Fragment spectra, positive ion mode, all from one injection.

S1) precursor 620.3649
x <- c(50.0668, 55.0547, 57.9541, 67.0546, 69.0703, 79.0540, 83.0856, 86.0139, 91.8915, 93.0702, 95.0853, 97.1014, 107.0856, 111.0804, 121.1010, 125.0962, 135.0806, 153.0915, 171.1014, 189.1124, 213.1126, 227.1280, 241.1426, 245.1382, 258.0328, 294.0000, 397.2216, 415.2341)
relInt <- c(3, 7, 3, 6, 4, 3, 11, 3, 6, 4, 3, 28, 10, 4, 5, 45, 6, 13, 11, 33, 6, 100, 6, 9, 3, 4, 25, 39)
ion <- c(NA, "C4H7+", NA, "C5H7+", "C5H9+", NA, "C6H11+", NA, NA, NA, NA, "C7H13+", "C8H11+", NA, "C9H13+", "C8H13O+", "C9H11O+", "C9H13O2+", "C9H15O3+", "C9H17O4+", "C11H17O4+", "C12H19O4+", NA, "C12H21O5+", NA, NA, "C21H33O7+", "C21H35O8+")
Call: Tentative composition C30H54NO12+. Observed at 4.8 min.

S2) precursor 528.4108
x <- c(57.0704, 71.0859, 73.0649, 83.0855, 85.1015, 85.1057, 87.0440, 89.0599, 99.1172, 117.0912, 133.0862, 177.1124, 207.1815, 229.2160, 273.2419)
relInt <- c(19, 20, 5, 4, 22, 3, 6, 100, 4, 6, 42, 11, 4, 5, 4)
ion <- c("C4H9+", "C5H11+", "C4H9O+", "C6H11+", "C6H13+", NA, "C4H7O2+", "C4H9O2+", "C7H15+", "C6H13O2+", "C6H13O3+", "C8H17O4+", NA, "C14H29O2+", "C16H33O3+")
Call: [M+NH4]+ of C26H54O9; probably CCCCCCCCCCOCCOCCOCCOCCOCCOCCOCCOCCO or a near isomer. Likely class: Organooxygen compounds. Observed at 5.3 min.
Structure candidates for C26H54O9 [M+NH4]+, most likely first: CCCCCCCCCCOCCOCCOCCOCCOCCOCCOCCOCCO (71%); none of these (29%)

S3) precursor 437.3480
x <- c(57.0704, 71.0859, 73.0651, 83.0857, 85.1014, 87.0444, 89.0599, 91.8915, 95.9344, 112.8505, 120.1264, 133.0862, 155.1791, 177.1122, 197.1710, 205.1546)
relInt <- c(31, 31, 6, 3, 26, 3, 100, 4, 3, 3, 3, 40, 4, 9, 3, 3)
ion <- c("C4H9+", "C5H11+", "C4H9O+", NA, "C6H13+", NA, "C4H9O2+", NA, NA, NA, NA, "C6H13O3+", "C11H23+", "C8H17O4+", NA, NA)
Call: Tentatively CCCCCCCCCCCOCCOCCOCCOCCOCCOCCO or a related isomer (C23H48O7, [M+H]+). Likely class: Organooxygen compounds. Observed at 5.6 min.
Structure candidates for C23H48O7 [M+H]+, most likely first: CCCCCCCCCCCOCCOCCOCCOCCOCCOCCO (36%); none of these (64%)

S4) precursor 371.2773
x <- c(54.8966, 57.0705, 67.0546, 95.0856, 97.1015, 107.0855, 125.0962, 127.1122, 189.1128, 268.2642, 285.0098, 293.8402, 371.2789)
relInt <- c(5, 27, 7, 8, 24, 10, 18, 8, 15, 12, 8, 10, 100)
ion <- c(NA, "C4H9+", "C5H7+", "C7H11+", "C7H13+", "C8H11+", "C8H13O+", "C8H15O+", "C9H17O4+", NA, NA, NA, "C19H40NaO5+ (precursor)")
Call: Ion C19H40NaO5+, likely [M+Na]+ of C19H40O5; structure open. Likely class: Organooxygen compounds. Another ion of the same compound would help confirm this. Observed at 5.6 min.

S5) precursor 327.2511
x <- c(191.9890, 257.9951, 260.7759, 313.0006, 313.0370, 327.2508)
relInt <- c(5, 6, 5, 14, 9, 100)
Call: Composition C17H36NaO4+; not identified further. Another ion of the same compound would help confirm this. Observed at 5.6 min.

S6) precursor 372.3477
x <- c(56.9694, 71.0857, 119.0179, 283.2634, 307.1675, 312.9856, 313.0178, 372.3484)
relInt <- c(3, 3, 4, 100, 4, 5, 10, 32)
ion <- c(NA, NA, NA, "C18H35O2+ loss of C4H11NO", NA, NA, NA, "C22H46NO3+ (precursor)")
Call: Tentative composition C22H46NO3+. Observed at 5.8 min.

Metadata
Organism: Homo sapiens
Mass spectrometer: Q Exactive
Sample metadata: material: skin swab
Study: Pharm vs Control Skin study
